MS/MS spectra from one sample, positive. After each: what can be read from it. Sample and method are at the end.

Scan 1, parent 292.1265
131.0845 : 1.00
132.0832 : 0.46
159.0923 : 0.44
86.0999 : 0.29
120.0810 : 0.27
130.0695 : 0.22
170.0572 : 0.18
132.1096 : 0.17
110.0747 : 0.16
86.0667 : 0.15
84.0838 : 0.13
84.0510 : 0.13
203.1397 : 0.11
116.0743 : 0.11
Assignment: Low-mass fragments fit 120.0810 C8H10N+. Possible markers: 120.0810 (phenylalanine immonium). RT 1.5 min.

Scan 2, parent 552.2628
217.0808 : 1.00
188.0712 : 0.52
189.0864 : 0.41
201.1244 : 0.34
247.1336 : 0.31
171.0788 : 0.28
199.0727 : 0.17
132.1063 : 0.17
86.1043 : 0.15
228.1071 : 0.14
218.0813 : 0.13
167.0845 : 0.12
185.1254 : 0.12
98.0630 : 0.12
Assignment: Not annotated. RT 2.2 min.

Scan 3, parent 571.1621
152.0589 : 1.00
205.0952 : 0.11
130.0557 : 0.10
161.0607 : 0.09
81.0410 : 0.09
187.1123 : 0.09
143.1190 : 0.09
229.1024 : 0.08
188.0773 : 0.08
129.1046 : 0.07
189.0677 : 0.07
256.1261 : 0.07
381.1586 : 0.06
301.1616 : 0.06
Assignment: Low-mass fragments fit 143.1190 C7H15N2O+. RT 2.3 min.

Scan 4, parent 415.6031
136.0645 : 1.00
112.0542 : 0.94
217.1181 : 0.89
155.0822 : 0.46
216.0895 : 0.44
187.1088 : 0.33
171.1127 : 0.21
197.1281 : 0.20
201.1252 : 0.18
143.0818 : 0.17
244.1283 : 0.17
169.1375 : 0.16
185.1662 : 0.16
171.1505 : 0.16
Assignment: Low-mass fragments fit 171.1505 C9H19N2O+, 155.0822 C7H11N2O2+, 143.0818 C6H11N2O2+. RT 2.4 min.

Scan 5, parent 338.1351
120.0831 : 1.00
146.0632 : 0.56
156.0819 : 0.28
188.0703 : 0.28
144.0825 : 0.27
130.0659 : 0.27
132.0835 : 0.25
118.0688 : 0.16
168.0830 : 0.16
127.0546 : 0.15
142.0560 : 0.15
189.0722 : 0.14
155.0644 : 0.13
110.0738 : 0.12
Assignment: Low-mass fragments fit 156.0819 C11H10N+, 130.0659 C9H8N+, 127.0546 C10H7+. Possible markers: 130.0659 (indole methylene). RT 2.5 min.

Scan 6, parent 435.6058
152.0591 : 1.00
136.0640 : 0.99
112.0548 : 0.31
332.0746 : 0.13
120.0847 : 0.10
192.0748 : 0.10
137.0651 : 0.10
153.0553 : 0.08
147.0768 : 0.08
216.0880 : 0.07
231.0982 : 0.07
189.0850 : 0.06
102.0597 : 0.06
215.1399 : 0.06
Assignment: Low-mass fragments fit 153.0553 C8H9O3+, 147.0768 C5H11N2O3+. RT 2.5 min.

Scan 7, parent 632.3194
217.1178 : 1.00
200.1403 : 0.35 C9H18N3O2+
398.2039 : 0.22
182.1308 : 0.20
183.1152 : 0.18
228.1337 : 0.17 C8H16N6O2+•
136.0631 : 0.13 C5H6N5+
416.2092 : 0.11
218.1191 : 0.11
210.1235 : 0.11 C8H14N6O+•
380.1897 : 0.10 C12H26N7O7+
227.1080 : 0.10 C15H15O2+
203.1017 : 0.10
369.1647 : 0.10
Assignment: Tentative composition C26H46N7O11+. This spectrum alone may not be enough to confirm it. RT 2.5 min.

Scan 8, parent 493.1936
217.0827 : 1.00 C8H13N2O5+
261.0909 : 0.85 C18H13O2+
150.0598 : 0.62
215.1039 : 0.57 C9H15N2O4+
187.1070 : 0.57
213.0876 : 0.54 C9H13N2O4+
120.0841 : 0.48
245.0763 : 0.45
199.0692 : 0.44
136.0659 : 0.38
167.0827 : 0.34 C8H11N2O2+
173.1285 : 0.31 C8H17N2O2+
216.0900 : 0.27 C12H12N2O2+•
102.0605 : 0.26
Assignment: Tentative composition C27H29N2O7+. RT 2.5 min.

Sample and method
Source: Mus musculus
Acquired on: maXis 4G
Preparation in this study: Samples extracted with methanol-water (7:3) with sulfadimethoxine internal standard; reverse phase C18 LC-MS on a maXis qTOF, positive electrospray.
Run details: extract: methanol-water (7:3); treatment: taurocholic acid gavage; material: ileum
Dataset: Bile acids gavage experiment
